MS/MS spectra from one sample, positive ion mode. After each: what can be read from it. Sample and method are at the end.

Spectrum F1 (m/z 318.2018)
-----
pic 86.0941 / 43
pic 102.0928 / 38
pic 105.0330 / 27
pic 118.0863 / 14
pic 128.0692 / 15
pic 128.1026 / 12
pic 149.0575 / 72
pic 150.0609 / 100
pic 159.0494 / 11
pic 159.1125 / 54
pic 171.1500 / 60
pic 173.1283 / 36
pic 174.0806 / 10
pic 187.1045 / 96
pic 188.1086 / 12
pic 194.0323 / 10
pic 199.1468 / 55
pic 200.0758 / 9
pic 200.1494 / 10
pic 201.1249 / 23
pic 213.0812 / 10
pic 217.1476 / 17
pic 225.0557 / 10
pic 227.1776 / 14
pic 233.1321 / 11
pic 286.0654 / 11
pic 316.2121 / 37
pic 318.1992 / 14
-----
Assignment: Composition C14H28N3O5+; not identified further. A better scan would help confirm this. Some main peaks are unassigned, so the spectrum may be mixed. Retention 111 s.

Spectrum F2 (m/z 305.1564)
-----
pic 86.1017 / 4
pic 89.0085 / 5
pic 101.0589 / 4 C5H9O2+
pic 121.1030 / 6
pic 122.0393 / 4
pic 137.0596 / 97 C8H9O2+ loss of C4H17NaO5
pic 139.0642 / 5
pic 162.9707 / 5
pic 169.0706 / 9 C5H13O6+ loss of C7H13NaO
pic 171.1349 / 3
pic 181.0607 / 3
pic 195.9312 / 4
pic 196.9225 / 5
pic 197.0180 / 7
pic 198.0696 / 6
pic 203.1633 / 5 C11H23O3+ loss of CH3NaO4
pic 210.0414 / 4
pic 213.0954 / 4
pic 221.1311 / 3
pic 233.0444 / 4
pic 249.1235 / 7
pic 253.1320 / 4
pic 260.0914 / 5
pic 273.1201 / 11
pic 281.0069 / 6
pic 288.1249 / 4
pic 289.1560 / 4
pic 305.1558 / 100
-----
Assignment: Likely Hexaethylene glycol, OCCOCCOCCOCCOCCOCCO or a close isomer (C12H26O7, [M+Na]+). Another ion of the same compound would help confirm this. Retention 112 s.

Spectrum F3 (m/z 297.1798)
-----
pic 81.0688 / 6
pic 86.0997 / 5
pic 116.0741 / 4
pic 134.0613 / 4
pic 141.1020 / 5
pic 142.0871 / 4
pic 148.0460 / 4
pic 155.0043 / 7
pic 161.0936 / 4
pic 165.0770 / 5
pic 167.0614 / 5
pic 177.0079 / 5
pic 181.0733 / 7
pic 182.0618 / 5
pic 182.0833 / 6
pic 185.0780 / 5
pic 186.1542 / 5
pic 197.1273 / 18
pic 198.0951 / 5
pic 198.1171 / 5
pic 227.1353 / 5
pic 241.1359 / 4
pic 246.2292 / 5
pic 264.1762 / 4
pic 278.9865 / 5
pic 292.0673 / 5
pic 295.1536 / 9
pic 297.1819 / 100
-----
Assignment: Low-mass fragments fit 141.1020 C7H13N2O+. Retention 116 s.

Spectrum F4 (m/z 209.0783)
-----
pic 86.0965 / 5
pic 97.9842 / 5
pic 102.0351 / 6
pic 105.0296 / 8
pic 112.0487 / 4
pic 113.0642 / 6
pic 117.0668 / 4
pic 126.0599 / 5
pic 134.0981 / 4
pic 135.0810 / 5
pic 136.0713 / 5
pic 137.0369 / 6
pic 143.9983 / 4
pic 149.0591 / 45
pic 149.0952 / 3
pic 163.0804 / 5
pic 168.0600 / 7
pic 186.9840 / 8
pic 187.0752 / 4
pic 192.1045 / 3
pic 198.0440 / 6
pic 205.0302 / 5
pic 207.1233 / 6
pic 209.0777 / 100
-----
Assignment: Not annotated. Retention 117 s.

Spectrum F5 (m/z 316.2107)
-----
pic 102.0903 / 7 C5H12NO+
pic 105.0332 / 9 C7H5O+
pic 123.1174 / 4 C9H15+ loss of C7H15NO5
pic 149.0595 / 100 C9H9O2+ loss of C7H21NO3
pic 150.0612 / 14
pic 159.1127 / 7
pic 316.2121 / 23 C16H30NO5+ precursor
-----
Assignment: Best ion formula, uncertain: C16H30NO5+. A better scan would help confirm this. Retention 117 s.

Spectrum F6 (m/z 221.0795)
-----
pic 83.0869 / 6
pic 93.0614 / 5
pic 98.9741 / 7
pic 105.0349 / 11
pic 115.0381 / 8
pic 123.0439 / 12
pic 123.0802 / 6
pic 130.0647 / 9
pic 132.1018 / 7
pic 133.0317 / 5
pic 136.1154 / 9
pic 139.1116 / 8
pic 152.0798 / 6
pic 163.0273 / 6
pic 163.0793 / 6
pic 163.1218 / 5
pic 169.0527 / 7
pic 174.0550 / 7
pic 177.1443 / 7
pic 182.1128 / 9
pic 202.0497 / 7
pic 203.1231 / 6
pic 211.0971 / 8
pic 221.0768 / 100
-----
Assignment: Best ion formula, uncertain: C10H14NaO4+. A better scan would help confirm this. Retention 120 s.

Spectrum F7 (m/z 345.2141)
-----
pic 86.0963 / 20 C5H12N+
pic 89.0716 / 6 C3H9N2O+
pic 105.0332 / 25 C7H5O+
pic 118.0847 / 20
pic 132.1004 / 8
pic 133.0864 / 8 C6H13O3+
pic 153.0552 / 11 C8H9O3+ loss of C7H20N4O2
pic 155.1189 / 10
pic 163.0757 / 100 C10H11O2+ loss of C5H18N4O3
pic 164.0789 / 14
pic 174.0533 / 8
pic 182.0523 / 8
pic 183.1132 / 6 C9H15N2O2+ loss of C6H14N2O3
pic 185.0813 / 27
pic 186.1225 / 21
pic 187.1099 / 13 C11H13N3+•
pic 200.1409 / 29
pic 201.1252 / 13 C12H15N3+•
pic 205.0841 / 8
pic 211.1220 / 6 C14H15N2+ loss of CH14N2O5
pic 214.1171 / 25
pic 215.1238 / 6
pic 228.1363 / 20
pic 229.1092 / 7
pic 229.1377 / 11
pic 231.1702 / 8 C11H23N2O3+ loss of C4H6N2O2
pic 312.1574 / 6
pic 343.1816 / 7
-----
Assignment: Best ion formula, uncertain: C15H29N4O5+. This spectrum alone may not be enough to confirm it. Retention 120 s.

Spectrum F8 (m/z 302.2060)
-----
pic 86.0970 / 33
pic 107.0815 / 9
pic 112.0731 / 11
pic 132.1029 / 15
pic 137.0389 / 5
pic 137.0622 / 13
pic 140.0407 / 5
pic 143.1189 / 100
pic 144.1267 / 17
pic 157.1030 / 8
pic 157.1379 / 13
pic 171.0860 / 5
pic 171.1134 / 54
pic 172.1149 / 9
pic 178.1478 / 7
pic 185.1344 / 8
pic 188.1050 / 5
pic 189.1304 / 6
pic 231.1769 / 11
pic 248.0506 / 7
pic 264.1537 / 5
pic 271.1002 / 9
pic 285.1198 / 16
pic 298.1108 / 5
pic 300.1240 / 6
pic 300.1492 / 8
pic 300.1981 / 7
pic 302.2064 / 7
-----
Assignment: Low-mass fragments fit 107.0815 C3H11N2O2+, 86.0970 C5H12N+. Retention 121 s.

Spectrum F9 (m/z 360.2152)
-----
pic 84.0408 / 7
pic 86.0946 / 11
pic 97.0278 / 6 C5H5O2+
pic 105.0348 / 20
pic 118.0847 / 16
pic 132.1030 / 24
pic 136.0768 / 11
pic 155.1210 / 7
pic 156.0768 / 11
pic 159.0749 / 9
pic 163.0754 / 100 C10H11O2+ loss of C9H20NNaO2
pic 164.0792 / 12
pic 167.0700 / 10 C9H11O3+ loss of C10H20NNaO
pic 183.1143 / 8
pic 188.0686 / 7 C9H11NNaO2+ loss of C10H20O2
pic 197.1333 / 8 C15H17+ loss of C4H14NNaO4
pic 201.1253 / 23 C12H18NaO+ loss of C7H13NO3
pic 208.0971 / 15 C11H14NO3+ loss of C8H17NaO
pic 211.1095 / 11 C13H16NaO+ loss of C6H15NO3
pic 215.1402 / 14 C13H20NaO+ loss of C6H11NO3
pic 229.1182 / 9
pic 230.1262 / 6
pic 285.1236 / 8
pic 341.2172 / 8
pic 342.2018 / 15
pic 343.1985 / 7
pic 358.1330 / 6
pic 358.2126 / 8
-----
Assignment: Best ion formula, uncertain: C19H31NNaO4+. Retention 121 s.

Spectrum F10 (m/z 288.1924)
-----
pic 84.0445 / 4 C4H6NO+
pic 86.0956 / 15 C5H12N+
pic 87.1029 / 4
pic 93.0747 / 6
pic 95.0877 / 5
pic 102.0532 / 4
pic 112.9941 / 4
pic 114.0333 / 4
pic 118.0860 / 8 C5H12NO2+ loss of C8H14N2O2
pic 129.1018 / 100 C6H13N2O+ loss of C7H13NO3
pic 131.0856 / 4 C10H11+ loss of C3H15N3O4
pic 132.0754 / 5
pic 132.1013 / 19 C6H14NO2+ loss of C7H12N2O2
pic 136.0668 / 4
pic 139.0473 / 7
pic 143.1183 / 37 C7H15N2O+ loss of C6H11NO3
pic 157.0979 / 67 C7H13N2O2+ loss of C6H13NO2
pic 170.1010 / 4
pic 171.1144 / 24
pic 177.9995 / 4
pic 180.0709 / 4
pic 208.0959 / 4
pic 252.2825 / 5
pic 270.1328 / 4
pic 271.0765 / 4
pic 272.0845 / 7
pic 272.1790 / 4
pic 278.0894 / 5
-----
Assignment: Likely formula C13H25N3O4 ([M+H]+, ion C13H26N3O4+). A better scan would help confirm this. Retention 122 s.

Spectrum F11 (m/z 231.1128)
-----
pic 130.0664 / 10
pic 143.0721 / 16 C10H9N+•
pic 144.0794 / 5
pic 157.0887 / 7
pic 158.0963 / 100 C11H12N+ loss of C2H3NO2
pic 159.1002 / 12
pic 168.0815 / 17 C12H10N+ loss of CH5NO2
pic 170.0967 / 5 C12H12N+ loss of CH3NO2
pic 188.0693 / 13
pic 196.0740 / 4
pic 214.0858 / 39 C13H12NO2+ loss of NH3
pic 215.0878 / 6
pic 231.1127 / 94 C13H15N2O2+ precursor
-----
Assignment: [M+H]+ of C13H14N2O2, probably Tetrahydroharman-3-carboxylic acid, CC1NC(C(=O)O)Cc2c1[nH]c1ccccc21. Likely class: Harmala alkaloids. A better scan would help confirm this. Retention 122 s.
Chance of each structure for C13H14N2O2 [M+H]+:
  Tetrahydroharman-3-carboxylic acid, CC1NC(C(=O)O)Cc2c1[nH]c1ccccc21 0.80
  other 0.20

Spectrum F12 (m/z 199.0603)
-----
pic 95.0481 / 11 C6H7O+ loss of C3H4O4
pic 96.0196 / 4
pic 96.0517 / 3
pic 105.0410 / 4
pic 109.0975 / 3
pic 123.0440 / 14 C7H7O2+ loss of C2H4O3
pic 125.0220 / 7
pic 126.0280 / 4
pic 137.0603 / 5 C8H9O2+ loss of CH2O3
pic 140.0469 / 100 C7H8O3+•
pic 141.0501 / 8
pic 145.8201 / 5
pic 146.0414 / 3
pic 148.9754 / 3
pic 151.0405 / 5
pic 153.0541 / 6 C8H9O3+ loss of CH2O2
pic 153.1098 / 3
pic 155.0701 / 46 C8H11O3+ loss of CO2
pic 156.0760 / 7
pic 161.0497 / 3
pic 167.0353 / 5
pic 167.0667 / 6
pic 173.0818 / 18
pic 181.0498 / 8 C9H9O4+ loss of H2O
pic 181.0860 / 34
pic 199.0608 / 43 C9H11O5+ precursor
-----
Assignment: Tentatively Syringic acid, COc1cc(C(=O)O)cc(OC)c1O or a related isomer (C9H10O5, [M+H]+). Likely class: Benzene and substituted derivatives. Retention 124 s.
Chance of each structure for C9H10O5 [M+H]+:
  Syringic acid, COc1cc(C(=O)O)cc(OC)c1O 0.32
  3-Hydroxy-4,5-dimethoxybenzoic acid, COc1cc(C(=O)O)cc(O)c1OC 0.20
  other 0.48

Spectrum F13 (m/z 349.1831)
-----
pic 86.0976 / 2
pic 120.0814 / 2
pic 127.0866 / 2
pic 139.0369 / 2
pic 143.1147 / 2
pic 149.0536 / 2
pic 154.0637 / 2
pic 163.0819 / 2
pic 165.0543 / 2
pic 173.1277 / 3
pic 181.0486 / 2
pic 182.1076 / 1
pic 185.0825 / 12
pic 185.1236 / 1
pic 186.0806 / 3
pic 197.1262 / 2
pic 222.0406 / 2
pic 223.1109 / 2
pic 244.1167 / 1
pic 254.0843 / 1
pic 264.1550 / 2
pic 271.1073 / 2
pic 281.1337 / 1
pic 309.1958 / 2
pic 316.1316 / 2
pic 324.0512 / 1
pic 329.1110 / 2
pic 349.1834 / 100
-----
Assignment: Low-mass fragments fit 127.0866 C6H11N2O+, 120.0814 C8H10N+. Retention 124 s.

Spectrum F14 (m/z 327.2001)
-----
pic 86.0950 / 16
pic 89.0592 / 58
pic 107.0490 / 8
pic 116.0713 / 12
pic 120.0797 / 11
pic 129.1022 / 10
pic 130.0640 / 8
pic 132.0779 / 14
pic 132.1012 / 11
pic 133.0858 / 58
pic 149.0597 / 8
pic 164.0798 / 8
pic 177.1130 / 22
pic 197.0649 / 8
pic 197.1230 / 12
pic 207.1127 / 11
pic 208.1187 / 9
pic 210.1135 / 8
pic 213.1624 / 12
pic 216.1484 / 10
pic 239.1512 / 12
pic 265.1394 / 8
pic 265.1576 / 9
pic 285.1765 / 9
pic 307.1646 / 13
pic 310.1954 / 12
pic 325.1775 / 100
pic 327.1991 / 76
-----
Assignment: Low-mass fragments fit 133.0858 C6H13O3+, 129.1022 C6H13N2O+, 107.0490 C7H7O+, 89.0592 C4H9O2+. Retention 127 s.

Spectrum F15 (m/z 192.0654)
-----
pic 118.0598 / 3
pic 125.0448 / 4
pic 128.0465 / 9
pic 131.0518 / 4
pic 143.0559 / 3
pic 146.0609 / 100 C9H8NO+ loss of CH2O2
pic 147.0612 / 7
pic 149.0975 / 4
pic 185.0048 / 4
pic 192.0674 / 49 C10H10NO3+ precursor
-----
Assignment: Likely formula C10H9NO3 ([M+H]+, ion C10H10NO3+). A better scan would help confirm this. Retention 128 s.
Chance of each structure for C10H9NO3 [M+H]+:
  (2-oxo-2,3-dihydro-1H-indol-3-yl)acetic acid, O=C(O)CC1C(O)=Nc2ccccc21 0.20
  3-oxo-2,4-dihydro-1H-quinoline-2-carboxylic acid, O=C(O)C1Nc2ccccc2CC1=O 0.06
  2-oxo-1,2,3,4-tetrahydroquinoline-4-carboxylic acid, O=C(O)C1CC(O)=Nc2ccccc21 0.03
  5-hydroxyindole-3-acetic acid, O=C(O)Cc1c[nH]c2ccc(O)cc12 0.03
  other 0.68

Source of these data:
Source: Homo sapiens
Acquired on: maXis
Preparation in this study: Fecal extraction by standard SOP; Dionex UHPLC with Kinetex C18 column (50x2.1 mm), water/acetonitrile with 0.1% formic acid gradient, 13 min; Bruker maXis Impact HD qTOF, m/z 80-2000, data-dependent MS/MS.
This injection: material: feces
Study: Danone fermentation study
MassIVE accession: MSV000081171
